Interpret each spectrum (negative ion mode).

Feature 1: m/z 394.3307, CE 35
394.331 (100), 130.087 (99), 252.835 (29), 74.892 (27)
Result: C24H44NO3-; most likely C24H45NO3 as [M-H]-. No structure assigned. Likely class: Carboxylic acids and derivatives. The spectrum may be mixed. Observed at 146 s.

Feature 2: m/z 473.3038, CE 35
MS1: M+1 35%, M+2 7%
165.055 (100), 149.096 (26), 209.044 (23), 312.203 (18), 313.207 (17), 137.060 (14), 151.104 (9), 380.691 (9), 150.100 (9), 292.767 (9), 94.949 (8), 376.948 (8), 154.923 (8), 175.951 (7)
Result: C32H41O3-; most likely C32H42O3 as [M-H]-. No structure assigned. Likely class: Benzene and substituted derivatives. This scan alone may not settle the call. Observed at 164 s.
Ranked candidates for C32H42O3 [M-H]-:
- 0.44 CC(C)(C)c1ccc(O)c(Cc2cc(C(C)(C)C)cc(Cc3cc(C(C)(C)C)ccc3O)c2O)c1
- 0.08 CC(C)(C)c1ccc(Cc2cc(C(C)(C)C)cc(Cc3ccc(C(C)(C)C)cc3O)c2O)c(O)c1
- 0.48 other

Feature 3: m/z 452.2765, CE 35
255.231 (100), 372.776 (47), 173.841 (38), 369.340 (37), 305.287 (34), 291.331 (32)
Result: Best ion formula, uncertain: C21H43NO7P-. Some main peaks are unassigned, so the spectrum may be mixed. The spectrum may be mixed. Observed at 149 s.

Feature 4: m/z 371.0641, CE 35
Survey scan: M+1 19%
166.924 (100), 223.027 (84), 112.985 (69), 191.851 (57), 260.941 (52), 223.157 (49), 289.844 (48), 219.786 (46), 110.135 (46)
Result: Likely inorganic or metal-containing ion. Observed at 164 s.

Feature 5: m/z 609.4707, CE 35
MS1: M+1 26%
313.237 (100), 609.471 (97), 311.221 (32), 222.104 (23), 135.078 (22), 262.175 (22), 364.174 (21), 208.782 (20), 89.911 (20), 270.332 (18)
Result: Best ion formula, uncertain: C36H65O7-. This ion alone may not settle the call. Observed at 163 s.

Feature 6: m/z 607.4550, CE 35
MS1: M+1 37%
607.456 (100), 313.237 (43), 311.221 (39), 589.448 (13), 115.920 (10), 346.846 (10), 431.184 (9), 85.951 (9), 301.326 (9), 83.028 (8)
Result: C36H63O7-; most likely C36H64O7 as [M-H]-. No structure assigned. This scan alone may not settle the call. Observed at 148 s.

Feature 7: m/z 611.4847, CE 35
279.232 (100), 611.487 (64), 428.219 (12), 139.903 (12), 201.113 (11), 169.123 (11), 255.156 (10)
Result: Best ion formula, uncertain: C36H67O7-. This scan alone may not settle the call. Observed at 158 s.

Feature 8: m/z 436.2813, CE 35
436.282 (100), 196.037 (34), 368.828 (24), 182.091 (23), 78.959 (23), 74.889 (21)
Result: Best ion formula, uncertain: C21H43NO6P-. This scan alone may not settle the call. The spectrum may be mixed. Observed at 160 s.

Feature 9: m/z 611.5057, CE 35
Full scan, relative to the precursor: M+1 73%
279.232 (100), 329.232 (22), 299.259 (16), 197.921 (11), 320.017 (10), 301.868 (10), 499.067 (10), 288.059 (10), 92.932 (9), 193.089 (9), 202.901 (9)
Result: C40H67O4-; most likely C40H68O4 as [M-H]-. No structure assigned. Likely class: Fatty Acyls. This scan alone may not settle the call. Observed at 156 s.
Ranked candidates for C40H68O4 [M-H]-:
- 0.26 CCCCCC=CCC=CCC=CC(CCCCCCCC(=O)O)OC(=O)CCCCCCCC=CCC=CCCCCC
- 0.04 CCCCCC=CCC=CCCCCCCCC(=O)OCC=CCOC(=O)CCCCCCCC=CCC=CCCCCC
- 0.03 CCC=CCC=CCC=CCC=CCCCCCCCCC(=O)OC(C=CCCCCCCCC)CCCCCCC(=O)O
- 0.67 other

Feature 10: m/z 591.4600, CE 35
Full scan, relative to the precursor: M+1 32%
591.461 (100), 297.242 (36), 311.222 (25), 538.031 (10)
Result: Best ion formula, uncertain: C36H63O6-. Observed at 163 s.

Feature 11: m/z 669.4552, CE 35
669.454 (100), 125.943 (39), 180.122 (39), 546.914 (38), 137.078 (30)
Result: Composition C37H65O10-; not identified further. This scan alone may not settle the call. Some main peaks are unassigned, so the spectrum may be mixed. Observed at 148 s.

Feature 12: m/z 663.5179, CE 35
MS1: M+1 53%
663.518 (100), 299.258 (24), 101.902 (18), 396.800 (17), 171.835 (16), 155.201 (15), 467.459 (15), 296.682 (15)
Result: Best ion formula, uncertain: C44H69O4-. The selected precursor is its M+2 isotope peak. Observed at 161 s.

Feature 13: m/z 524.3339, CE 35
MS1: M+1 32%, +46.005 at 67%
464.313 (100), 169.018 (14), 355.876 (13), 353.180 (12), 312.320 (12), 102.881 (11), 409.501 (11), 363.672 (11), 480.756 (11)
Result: Precursor loses C2H4O2 to 464.313. Best ion formula, uncertain: C25H51NO8P-. This scan alone may not settle the call. Observed at 152 s.

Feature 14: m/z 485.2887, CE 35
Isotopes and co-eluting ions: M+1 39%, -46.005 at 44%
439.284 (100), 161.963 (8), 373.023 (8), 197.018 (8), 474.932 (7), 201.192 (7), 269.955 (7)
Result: Precursor loses CH2O2 to 439.284. Ranked ion formulas (unconfirmed): C24H41N2O8- (49% of fragment height). Observed at 159 s.

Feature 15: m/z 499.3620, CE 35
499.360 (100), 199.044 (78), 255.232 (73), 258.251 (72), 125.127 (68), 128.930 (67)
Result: Composition C28H51O7-; not identified further. This scan alone may not settle the call. Some main peaks are unassigned, so the spectrum may be mixed. Observed at 160 s.

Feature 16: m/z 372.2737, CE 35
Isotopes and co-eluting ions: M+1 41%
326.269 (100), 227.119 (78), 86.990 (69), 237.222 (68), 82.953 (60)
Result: Precursor loses CH2O2 to 326.269. Composition C20H38NO5-; not identified further. This scan alone may not settle the call. Some main peaks are unassigned, so the spectrum may be mixed. Observed at 161 s.

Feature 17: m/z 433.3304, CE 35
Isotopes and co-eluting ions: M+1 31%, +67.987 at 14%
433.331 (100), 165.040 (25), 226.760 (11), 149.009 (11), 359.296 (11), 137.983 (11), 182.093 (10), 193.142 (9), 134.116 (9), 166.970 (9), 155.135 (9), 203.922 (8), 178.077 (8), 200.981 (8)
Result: Best ion formula, uncertain: C27H45O4-. This scan alone may not settle the call. Observed at 152 s.

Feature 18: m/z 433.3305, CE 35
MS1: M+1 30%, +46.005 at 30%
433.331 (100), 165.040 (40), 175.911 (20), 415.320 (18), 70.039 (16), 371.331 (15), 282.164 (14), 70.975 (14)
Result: Precursor loses H2O to 415.320. Composition C27H45O4-; not identified further. This scan alone may not settle the call. Observed at 156 s.

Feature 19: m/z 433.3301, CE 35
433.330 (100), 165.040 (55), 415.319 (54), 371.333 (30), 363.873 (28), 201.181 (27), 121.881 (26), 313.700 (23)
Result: Precursor loses H2O to 415.319. Composition C27H45O4-; not identified further. This scan alone may not settle the call. Observed at 159 s.

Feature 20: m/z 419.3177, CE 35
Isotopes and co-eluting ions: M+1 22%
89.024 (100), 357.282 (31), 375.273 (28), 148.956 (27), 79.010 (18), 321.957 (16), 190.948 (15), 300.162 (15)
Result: Ranked ion formulas (unconfirmed): C26H43O4- (37% of fragment height). Observed at 163 s.

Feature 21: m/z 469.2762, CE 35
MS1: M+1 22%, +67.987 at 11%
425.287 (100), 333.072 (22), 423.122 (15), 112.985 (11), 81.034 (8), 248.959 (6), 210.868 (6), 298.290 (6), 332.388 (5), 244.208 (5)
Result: Precursor loses CO2 to 425.287. Best ion formula, uncertain: C23H40F3O6-. This ion alone may not settle the call. Observed at 150 s.

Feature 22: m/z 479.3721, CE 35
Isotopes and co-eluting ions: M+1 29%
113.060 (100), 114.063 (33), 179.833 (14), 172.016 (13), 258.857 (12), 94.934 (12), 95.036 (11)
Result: Best ion formula, uncertain: C29H51O5-. Observed at 145 s.

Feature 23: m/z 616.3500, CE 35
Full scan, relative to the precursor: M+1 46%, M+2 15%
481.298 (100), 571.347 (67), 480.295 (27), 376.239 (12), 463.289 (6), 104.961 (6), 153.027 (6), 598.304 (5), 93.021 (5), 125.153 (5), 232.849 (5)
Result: Ranked ion formulas (unconfirmed): C34H50NO9- (79% of fragment height). Observed at 154 s.

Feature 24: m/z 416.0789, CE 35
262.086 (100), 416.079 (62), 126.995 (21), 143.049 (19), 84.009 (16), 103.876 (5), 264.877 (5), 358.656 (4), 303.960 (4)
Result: [M-H]- of C23H16ClN3O3; best candidate, uncertain: O=C(Nc1ccccc1)c1cc2ccccc2c(N=Nc2cc(Cl)ccc2O)c1O. Likely class: Naphthalenes. The spectrum may be mixed. Observed at 154 s.
Ranked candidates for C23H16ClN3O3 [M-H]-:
- 0.54 O=C(Nc1ccccc1)c1cc2ccccc2c(N=Nc2cc(Cl)ccc2O)c1O
- 0.46 other

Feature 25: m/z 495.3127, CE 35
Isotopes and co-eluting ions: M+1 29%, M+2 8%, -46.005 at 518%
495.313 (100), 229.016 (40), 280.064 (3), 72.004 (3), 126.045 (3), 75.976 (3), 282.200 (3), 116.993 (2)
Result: Composition C28H47O5S-; not identified further. Likely class: Prenol lipids. This scan alone may not settle the call. Observed at 161 s.

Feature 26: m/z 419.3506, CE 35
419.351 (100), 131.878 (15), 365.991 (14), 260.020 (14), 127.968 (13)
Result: Composition C27H47O3-; not identified further. Possibly formed in the source. The spectrum may be mixed. Observed at 161 s.

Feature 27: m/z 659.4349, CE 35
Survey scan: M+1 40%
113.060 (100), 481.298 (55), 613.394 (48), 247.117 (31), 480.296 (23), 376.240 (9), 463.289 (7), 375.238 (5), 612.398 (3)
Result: Precursor loses C2H6O to 613.394. Observed at 152 s.

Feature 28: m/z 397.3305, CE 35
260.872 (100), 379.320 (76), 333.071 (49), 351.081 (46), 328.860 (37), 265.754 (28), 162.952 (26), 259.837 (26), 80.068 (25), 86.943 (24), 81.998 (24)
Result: Precursor loses H2O to 379.320. Composition C24H45O4-; not identified further. This scan alone may not settle the call. Some main peaks are unassigned, so the spectrum may be mixed. The spectrum may be mixed. Observed at 151 s.

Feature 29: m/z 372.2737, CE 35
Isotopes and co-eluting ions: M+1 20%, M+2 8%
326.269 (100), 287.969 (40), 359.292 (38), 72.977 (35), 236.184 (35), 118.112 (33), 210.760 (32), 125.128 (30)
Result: Precursor loses CH2O2 to 326.269. Composition C20H38NO5-; not identified further. This scan alone may not settle the call. Some main peaks are unassigned, so the spectrum may be mixed. Observed at 155 s.

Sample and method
Organism: Homo sapiens
MS platform: Obitrap ID-X Tribrid
Study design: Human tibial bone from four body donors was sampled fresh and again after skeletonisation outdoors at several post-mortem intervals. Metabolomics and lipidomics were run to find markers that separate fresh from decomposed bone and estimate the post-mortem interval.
Sample metadata: clinical group: deceased body donor; material: tibial bone; method: HILIC, negative ESI, metabolomics; decomposition stage: Skeletonised; time: 790 days post-mortem
Dataset: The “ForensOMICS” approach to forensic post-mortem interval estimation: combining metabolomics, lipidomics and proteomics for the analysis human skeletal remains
